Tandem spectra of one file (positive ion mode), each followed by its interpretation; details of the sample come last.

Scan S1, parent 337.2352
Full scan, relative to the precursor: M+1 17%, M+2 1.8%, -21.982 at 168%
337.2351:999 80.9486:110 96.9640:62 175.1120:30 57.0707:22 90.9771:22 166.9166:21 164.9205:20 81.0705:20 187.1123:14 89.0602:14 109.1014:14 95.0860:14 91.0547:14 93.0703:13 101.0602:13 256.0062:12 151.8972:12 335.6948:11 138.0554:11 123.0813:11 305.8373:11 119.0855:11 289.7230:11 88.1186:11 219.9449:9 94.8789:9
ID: The ion is C18H34NaO4+. This ion alone may not settle the call. RT 3.5 min. Collision energy 27.5.

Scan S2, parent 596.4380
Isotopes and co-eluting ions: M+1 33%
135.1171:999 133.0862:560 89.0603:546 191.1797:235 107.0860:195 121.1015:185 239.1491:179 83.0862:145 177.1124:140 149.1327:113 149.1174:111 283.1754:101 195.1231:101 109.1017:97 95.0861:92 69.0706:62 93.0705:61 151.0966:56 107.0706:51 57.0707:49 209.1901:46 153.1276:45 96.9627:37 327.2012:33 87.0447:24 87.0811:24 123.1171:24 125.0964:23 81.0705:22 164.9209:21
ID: Best ion formula, uncertain: C30H62NO10+. RT 3.6 min. Collision energy 27.5.
Peaks:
- 283.1754 C12H27O7+
- 239.1491 C10H23O6+
- 209.1901 C14H25O+
- 195.1231 C8H19O5+
- 191.1797 C14H23+
- 177.1124 C8H17O4+
- 153.1276 C10H17O+
- 151.0966 C6H15O4+
- 133.0862 C6H13O3+
- 109.1017 C8H13+
- 107.0860 C8H11+
- 107.0706 C4H11O3+
- 95.0861 C7H11+
- 93.0705 C7H9+
- 89.0603 C4H9O2+
- 83.0862 C6H11+
- 69.0706 C5H9+
- 57.0707 C4H9+

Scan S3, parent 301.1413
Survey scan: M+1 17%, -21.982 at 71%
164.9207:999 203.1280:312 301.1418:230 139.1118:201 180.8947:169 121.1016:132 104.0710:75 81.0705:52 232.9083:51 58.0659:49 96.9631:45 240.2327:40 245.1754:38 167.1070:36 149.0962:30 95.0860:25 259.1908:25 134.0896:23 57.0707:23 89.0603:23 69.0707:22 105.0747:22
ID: The ion is C16H22NaO4+. This ion alone may not settle the call. RT 3.5 min. Collision energy 27.5.

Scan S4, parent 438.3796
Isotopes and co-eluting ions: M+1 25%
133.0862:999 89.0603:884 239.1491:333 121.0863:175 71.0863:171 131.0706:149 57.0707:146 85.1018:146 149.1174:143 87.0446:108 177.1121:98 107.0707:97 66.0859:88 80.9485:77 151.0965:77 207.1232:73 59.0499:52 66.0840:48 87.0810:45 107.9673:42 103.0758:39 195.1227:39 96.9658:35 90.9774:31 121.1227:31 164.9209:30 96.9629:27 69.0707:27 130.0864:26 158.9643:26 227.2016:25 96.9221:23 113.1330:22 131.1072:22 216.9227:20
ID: Ion C23H52NO6+, likely [M+NH4]+ of C23H48O6; structure open. This scan alone may not settle the call. RT 3.5 min. Collision energy 27.5.
Peaks:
- 239.1491 C10H23O6+ (C13H29N lost)
- 207.1232 C9H19O5+
- 151.0965 C6H15O4+
- 131.0706 C6H11O3+
- 107.0707 C4H11O3+
- 87.0810 C5H11O+
- 87.0446 C4H7O2+
- 85.1018 C6H13+
- 71.0863 C5H11+
- 59.0499 C3H7O+
- 57.0707 C4H9+
Structure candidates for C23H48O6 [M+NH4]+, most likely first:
- 2-[2-[2-[2-(2-tridecoxyethoxy)ethoxy]ethoxy]ethoxy]ethanol, CCCCCCCCCCCCCOCCOCCOCCOCCOCCO, p=0.10
- CCCCCCCCCCCC(C)OCCOCCOCCOCCOCCO (in silico), p=0.06
- CCCCCCCC(CCCCC)OCCOCCOCCOCCOCCO, p=0.03
- not listed, p=0.81

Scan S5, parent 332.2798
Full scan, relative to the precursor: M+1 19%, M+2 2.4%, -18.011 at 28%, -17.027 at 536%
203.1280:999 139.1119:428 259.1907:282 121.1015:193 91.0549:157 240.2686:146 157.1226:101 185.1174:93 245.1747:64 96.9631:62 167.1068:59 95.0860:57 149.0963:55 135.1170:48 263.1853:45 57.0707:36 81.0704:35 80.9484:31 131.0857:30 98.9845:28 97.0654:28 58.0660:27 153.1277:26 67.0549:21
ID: Likely Dibutyl sebacate, CCCCOC(=O)CCCCCCCCC(=O)OCCCC (C18H34O4, [M+NH4]+). RT 3.5 min. Collision energy 27.5.
Peaks:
- 259.1907 C14H27O4+ from *OC(=O)CCCCCCCCC(=O)OCCCC
- 203.1280 C10H19O4+ (C8H19N lost)
- 167.1068 C10H15O2+ (C8H23NO2 lost)
- 157.1226 C9H17O2+ from *CCCCC(=O)OCCCC
- 149.0963 C10H13O+ (C8H25NO3 lost)
- 139.1119 C9H15O+ (C9H23NO3 lost)
- 95.0860 C7H11+
- 91.0549 C7H7+
Structure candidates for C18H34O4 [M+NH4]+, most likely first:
- Dibutyl sebacate, CCCCOC(=O)CCCCCCCCC(=O)OCCCC, p=0.75
- 1-O-butyl 10-O-(2-methylpropyl) decanedioate, CCCCOC(=O)CCCCCCCCC(=O)OCC(C)C, p=0.03
- not listed, p=0.22

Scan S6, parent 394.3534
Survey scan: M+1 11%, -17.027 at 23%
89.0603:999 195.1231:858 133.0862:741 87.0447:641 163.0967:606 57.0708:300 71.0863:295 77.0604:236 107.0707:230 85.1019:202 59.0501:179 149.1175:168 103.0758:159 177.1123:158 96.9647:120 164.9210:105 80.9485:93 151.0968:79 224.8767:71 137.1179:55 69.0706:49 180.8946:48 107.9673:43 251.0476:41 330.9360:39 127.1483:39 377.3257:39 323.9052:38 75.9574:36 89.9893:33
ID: Best ion formula, uncertain: C21H48NO5+. RT 3.6 min. Collision energy 27.5.
Peaks:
- 195.1231 C8H19O5+ (C13H29N lost)
- 163.0967 C7H15O4+
- 151.0968 C6H15O4+
- 107.0707 C4H11O3+
- 103.0758 C5H11O2+
- 87.0447 C4H7O2+
- 85.1019 C6H13+
- 77.0604 C3H9O2+
- 71.0863 C5H11+
- 69.0706 C5H9+
- 59.0501 C3H7O+
- 57.0708 C4H9+
Structure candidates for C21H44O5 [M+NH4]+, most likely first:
- 2-[2-[2-(2-tridecoxyethoxy)ethoxy]ethoxy]ethanol, CCCCCCCCCCCCCOCCOCCOCCOCCO, p=0.26
- not listed, p=0.74

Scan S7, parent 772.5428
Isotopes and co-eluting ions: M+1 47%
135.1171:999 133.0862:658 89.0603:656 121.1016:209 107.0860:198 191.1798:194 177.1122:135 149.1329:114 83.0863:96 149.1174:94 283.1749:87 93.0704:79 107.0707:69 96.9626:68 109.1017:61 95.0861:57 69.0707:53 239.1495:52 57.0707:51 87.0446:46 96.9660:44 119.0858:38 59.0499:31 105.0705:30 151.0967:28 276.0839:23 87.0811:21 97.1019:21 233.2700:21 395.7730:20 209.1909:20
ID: Best ion formula, uncertain: C38H78NO14+. This spectrum alone may not be enough to confirm it. RT 3.6 min. Collision energy 27.5.
Peaks:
- 239.1495 C10H23O6+
- 191.1798 C14H23+
- 177.1122 C8H17O4+
- 133.0862 C6H13O3+
- 109.1017 C8H13+
- 107.0860 C8H11+
- 107.0707 C4H11O3+
- 95.0861 C7H11+
- 93.0704 C7H9+
- 89.0603 C4H9O2+
- 87.0446 C4H7O2+
- 83.0863 C6H11+
- 69.0707 C5H9+
- 57.0707 C4H9+

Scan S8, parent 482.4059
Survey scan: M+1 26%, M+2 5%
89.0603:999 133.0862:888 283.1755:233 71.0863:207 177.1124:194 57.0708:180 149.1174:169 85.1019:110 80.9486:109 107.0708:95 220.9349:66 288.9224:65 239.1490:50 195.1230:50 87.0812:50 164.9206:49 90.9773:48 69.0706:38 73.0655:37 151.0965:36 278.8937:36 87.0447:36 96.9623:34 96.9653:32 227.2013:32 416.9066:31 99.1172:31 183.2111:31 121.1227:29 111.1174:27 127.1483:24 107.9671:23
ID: Ion C25H56NO7+, likely [M+NH4]+ of C25H52O7; structure open. RT 3.5 min. Collision energy 27.5.
Peaks:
- 283.1755 C12H27O7+ (C13H29N lost)
- 239.1490 C10H23O6+
- 195.1230 C8H19O5+
- 107.0708 C4H11O3+
- 87.0812 C5H11O+
- 85.1019 C6H13+
- 71.0863 C5H11+
- 57.0708 C4H9+
Structure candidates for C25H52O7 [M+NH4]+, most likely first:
- CCCCCCCCCCCCCOCCOCCOCCOCCOCCOCCO, p=0.14
- CCCCCCCCCCCC(C)OCCOCCOCCOCCOCCOCCO (in silico), p=0.08
- not listed, p=0.78

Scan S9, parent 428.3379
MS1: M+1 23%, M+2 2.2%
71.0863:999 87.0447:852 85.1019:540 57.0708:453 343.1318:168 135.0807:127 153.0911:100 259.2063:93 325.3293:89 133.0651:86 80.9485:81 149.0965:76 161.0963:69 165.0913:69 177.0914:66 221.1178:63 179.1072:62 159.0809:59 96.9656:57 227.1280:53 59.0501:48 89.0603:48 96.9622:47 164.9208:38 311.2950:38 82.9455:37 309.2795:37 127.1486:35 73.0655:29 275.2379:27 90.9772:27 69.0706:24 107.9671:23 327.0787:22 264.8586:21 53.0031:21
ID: Ion C24H46NO5+, likely [M+NH4]+ of C24H42O5; structure open. RT 3.6 min. Collision energy 27.5.
Peaks:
- 227.1280 C12H19O4+
- 221.1178 C13H17O3+
- 179.1072 C11H15O2+
- 177.0914 C11H13O2+
- 165.0913 C10H13O2+
- 161.0963 C11H13O+
- 159.0809 C11H11O+
- 153.0911 C9H13O2+
- 149.0965 C10H13O+
- 135.0807 C9H11O+
- 133.0651 C9H9O+
- 87.0447 C4H7O2+
- 85.1019 C6H13+
- 71.0863 C5H11+
- 59.0501 C3H7O+
- 57.0708 C4H9+

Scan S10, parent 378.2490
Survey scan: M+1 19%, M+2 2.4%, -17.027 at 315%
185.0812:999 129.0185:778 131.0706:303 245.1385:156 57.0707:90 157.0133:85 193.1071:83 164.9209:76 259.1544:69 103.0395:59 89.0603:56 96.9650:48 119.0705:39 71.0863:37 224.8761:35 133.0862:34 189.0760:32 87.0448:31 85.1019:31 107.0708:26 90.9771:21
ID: Likely Tributyl citrate, CCCCOC(=O)CC(O)(CC(=O)OCCCC)C(=O)OCCCC (C18H32O7, [M+NH4]+). RT 3.5 min. Collision energy 27.5.
Peaks:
- 259.1544 C13H23O5+ (C5H13NO2 lost)
- 245.1385 C12H21O5+ from *C(O)(CC(=O)OCCCC)C(=O)OCCCC
- 193.1071 C8H17O5+ (C10H19NO2 lost)
- 185.0812 C9H13O4+ (C9H23NO3 lost)
- 157.0133 C6H5O5+
- 131.0706 C6H11O3+
- 129.0185 C5H5O4+
- 103.0395 C4H7O3+
- 89.0603 C4H9O2+
- 57.0707 C4H9+ from *CCCC
Structure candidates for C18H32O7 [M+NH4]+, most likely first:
- Tributyl citrate, CCCCOC(=O)CC(O)(CC(=O)OCCCC)C(=O)OCCCC, p=0.71
- tris(2-methylpropyl) 2-hydroxypropane-1,2,3-tricarboxylate, CC(C)COC(=O)CC(O)(CC(=O)OCC(C)C)C(=O)OCC(C)C, p=0.05
- dibutyl 2-(1-butylperoxyethenyl)-2-hydroxybutanedioate, C=C(OOCCCC)C(O)(CC(=O)OCCCC)C(=O)OCCCC, p=0.03
- not listed, p=0.21

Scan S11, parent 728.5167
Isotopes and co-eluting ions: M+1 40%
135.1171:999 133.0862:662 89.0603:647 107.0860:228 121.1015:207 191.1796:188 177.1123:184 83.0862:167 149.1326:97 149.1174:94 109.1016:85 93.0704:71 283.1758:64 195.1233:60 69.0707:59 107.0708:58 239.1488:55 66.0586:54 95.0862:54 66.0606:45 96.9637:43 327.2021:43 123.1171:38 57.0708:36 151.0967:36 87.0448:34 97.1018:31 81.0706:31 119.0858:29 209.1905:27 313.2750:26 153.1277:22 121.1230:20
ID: Best ion formula, uncertain: C36H74NO13+. This spectrum alone may not be enough to confirm it. RT 3.5 min. Collision energy 27.5.
Peaks:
- 327.2021 C14H31O8+
- 283.1758 C12H27O7+
- 195.1233 C8H19O5+
- 191.1796 C14H23+
- 177.1123 C8H17O4+
- 133.0862 C6H13O3+
- 109.1016 C8H13+
- 107.0860 C8H11+
- 107.0708 C4H11O3+
- 95.0862 C7H11+
- 93.0704 C7H9+
- 89.0603 C4H9O2+
- 83.0862 C6H11+
- 69.0707 C5H9+
Structure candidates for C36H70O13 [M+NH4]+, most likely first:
- CCCCCCCCCC(=O)OCCOCCOCCOCCOCCOCCOCCOCCOCCOCCOC(=O)CCCCC, p=0.12
- CCCCC(CC)C(=O)OCCOCCOCCOCCOCCOCCOCCOCCOCCOCCOC(=O)C(CC)CCCC, p=0.08
- CCCCCCCC(=O)OCCOCCOCCOCCOCCOCCOCCOCCOCCOCCOC(=O)C(CC)CCCC, p=0.04
- not listed, p=0.76

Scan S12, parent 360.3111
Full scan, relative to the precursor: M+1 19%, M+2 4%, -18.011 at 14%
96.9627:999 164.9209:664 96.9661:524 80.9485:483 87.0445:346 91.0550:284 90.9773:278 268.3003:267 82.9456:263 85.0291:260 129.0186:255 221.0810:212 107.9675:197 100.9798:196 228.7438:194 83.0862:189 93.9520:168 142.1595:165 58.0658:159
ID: Best ion formula, uncertain: C20H42NO4+. This ion alone may not settle the call. Much of the strong signal is not assigned to this ion. RT 3.5 min. Collision energy 27.5.

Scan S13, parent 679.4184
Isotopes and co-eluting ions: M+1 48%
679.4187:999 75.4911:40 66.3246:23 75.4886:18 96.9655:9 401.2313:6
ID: The ion is C39H60NaO8+. This ion alone may not settle the call. RT 3.5 min. Collision energy 27.5.

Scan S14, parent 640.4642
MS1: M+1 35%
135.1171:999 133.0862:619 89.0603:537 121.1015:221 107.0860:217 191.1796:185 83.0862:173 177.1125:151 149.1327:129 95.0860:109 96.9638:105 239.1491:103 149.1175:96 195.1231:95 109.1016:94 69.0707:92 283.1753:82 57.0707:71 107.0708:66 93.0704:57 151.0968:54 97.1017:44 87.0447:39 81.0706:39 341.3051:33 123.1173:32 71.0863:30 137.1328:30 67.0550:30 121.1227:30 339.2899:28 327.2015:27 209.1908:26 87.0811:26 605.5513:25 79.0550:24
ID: Best ion formula, uncertain: C32H66NO11+. This spectrum alone may not be enough to confirm it. RT 3.6 min. Collision energy 27.5.
Peaks:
- 239.1491 C10H23O6+
- 195.1231 C8H19O5+
- 191.1796 C14H23+
- 177.1125 C8H17O4+
- 151.0968 C6H15O4+
- 133.0862 C6H13O3+
- 109.1016 C8H13+
- 107.0860 C8H11+
- 107.0708 C4H11O3+
- 97.1017 C7H13+
- 95.0860 C7H11+
- 93.0704 C7H9+
- 89.0603 C4H9O2+
- 83.0862 C6H11+
- 69.0707 C5H9+
- 57.0707 C4H9+

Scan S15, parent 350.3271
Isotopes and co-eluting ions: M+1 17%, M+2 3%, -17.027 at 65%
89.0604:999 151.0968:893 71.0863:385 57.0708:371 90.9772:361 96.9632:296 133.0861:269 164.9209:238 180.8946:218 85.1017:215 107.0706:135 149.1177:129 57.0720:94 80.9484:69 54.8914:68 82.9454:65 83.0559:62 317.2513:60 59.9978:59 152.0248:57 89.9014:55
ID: Ion C19H44NO4+, likely [M+NH4]+ of C19H40O4; structure open. Class: Organooxygen compounds. RT 3.6 min. Collision energy 27.5.
Peaks:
- 151.0968 C6H15O4+ (C13H29N lost)
- 107.0706 C4H11O3+
- 85.1017 C6H13+
- 71.0863 C5H11+
- 57.0708 C4H9+
Structure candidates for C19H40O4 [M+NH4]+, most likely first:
- 2-[2-(2-tridecoxyethoxy)ethoxy]ethanol, CCCCCCCCCCCCCOCCOCCOCCO, p=0.49
- 2-[2-(2-tridecan-2-yloxyethoxy)ethoxy]ethanol, CCCCCCCCCCCC(C)OCCOCCOCCO, p=0.05
- not listed, p=0.46

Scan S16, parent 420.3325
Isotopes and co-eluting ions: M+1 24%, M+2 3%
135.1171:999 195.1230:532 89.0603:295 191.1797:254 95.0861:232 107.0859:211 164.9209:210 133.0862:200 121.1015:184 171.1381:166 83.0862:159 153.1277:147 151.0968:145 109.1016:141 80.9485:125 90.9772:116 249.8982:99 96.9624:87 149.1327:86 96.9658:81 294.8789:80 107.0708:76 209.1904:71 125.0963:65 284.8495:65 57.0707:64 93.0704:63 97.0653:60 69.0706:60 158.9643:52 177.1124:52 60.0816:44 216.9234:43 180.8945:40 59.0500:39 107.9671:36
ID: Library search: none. Candidate ion formulas, none certain: C22H46NO6+ (score 0.86, explains 77%). Top candidate: [M+NH4]+ of C22H42O6. Assuming C22H46NO6+: assigned ions: 209.1904 C14H25O+, 195.1230 C8H19O5+, 191.1797 C14H23+, 171.1381 C10H19O2+, 153.1277 C10H17O+, 151.0968 C6H15O4+, 125.0963 C8H13O+, 109.1016 C8H13+, 107.0859 C8H11+, 107.0708 C4H11O3+, 97.0653 C6H9O+, 95.0861 C7H11+, 93.0704 C7H9+, 83.0862 C6H11+, 69.0706 C5H9+, 57.0707 C4H9+. RT 3.5 min. Collision energy 27.5.

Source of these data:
Organism or sample type: Homo sapiens
Acquired on: Thermo Q Exactive Orbitrap
Study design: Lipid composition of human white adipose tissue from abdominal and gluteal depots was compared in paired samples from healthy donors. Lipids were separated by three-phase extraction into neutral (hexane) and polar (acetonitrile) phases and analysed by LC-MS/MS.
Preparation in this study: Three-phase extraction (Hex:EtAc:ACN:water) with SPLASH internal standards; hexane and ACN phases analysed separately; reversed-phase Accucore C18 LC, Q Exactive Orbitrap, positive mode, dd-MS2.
Run details: material: adipose tissue; clinical group: healthy; extract: hexane phase (neutral lipids); extraction phase: HEX
Data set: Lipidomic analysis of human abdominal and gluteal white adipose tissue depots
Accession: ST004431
